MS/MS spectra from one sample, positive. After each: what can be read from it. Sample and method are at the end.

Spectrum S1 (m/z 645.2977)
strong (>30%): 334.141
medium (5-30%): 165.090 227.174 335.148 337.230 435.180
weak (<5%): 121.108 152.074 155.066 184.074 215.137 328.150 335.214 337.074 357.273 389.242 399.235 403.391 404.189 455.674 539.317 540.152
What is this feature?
Tentative composition C38H42N2NaO6+. This ion alone may not settle the call. Elutes at 373 s.
Peak formulas, by exact mass: 155.066 C3H11N2O5+; 165.090 C10H13O2+; 184.074 C10H11NNaO+; 215.137 C8H20N2NaO3+; 227.174 C10H24N2NaO2+; 334.141 C19H21NNaO3+

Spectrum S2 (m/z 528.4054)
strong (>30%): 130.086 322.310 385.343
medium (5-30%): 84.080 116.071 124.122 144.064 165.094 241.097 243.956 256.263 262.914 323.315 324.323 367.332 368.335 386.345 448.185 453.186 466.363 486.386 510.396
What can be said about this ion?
By mass alone: 130.086 C6H12NO2+, 116.071 C5H10NO2+. Ranked ion formulas (unconfirmed): C28H54N3O6+ 0.22. Elutes at 374 s.

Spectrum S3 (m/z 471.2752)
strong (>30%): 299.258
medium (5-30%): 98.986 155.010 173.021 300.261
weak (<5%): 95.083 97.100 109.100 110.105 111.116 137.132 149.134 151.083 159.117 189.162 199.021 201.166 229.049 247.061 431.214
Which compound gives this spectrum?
Tentatively the lipid LPG 15:0 (C21H43O9P, [M+H]+). This scan alone may not settle the call. Elutes at 375 s.
Peak formulas, by exact mass: 155.010 C3H8O5P+; 173.021 C3H10O6P+; 299.258 C18H35O3+

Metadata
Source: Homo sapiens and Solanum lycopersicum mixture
Mass spectrometer: maXis
Study design: Benchmark dataset of defined mixtures of four extracts (NIST human serum, two human fecal samples, tomato seedling) at different ratios, run in triplicate. Three chromatographic conditions were run on a qTOF to test ordination methods.
Run details: extract: 70/30 methanol/water, SPE Oasis HLB; serum percent: 25; material: mixture of human serum (NIST SRM 1950), human fecal extracts and tomato seedling extract
Project: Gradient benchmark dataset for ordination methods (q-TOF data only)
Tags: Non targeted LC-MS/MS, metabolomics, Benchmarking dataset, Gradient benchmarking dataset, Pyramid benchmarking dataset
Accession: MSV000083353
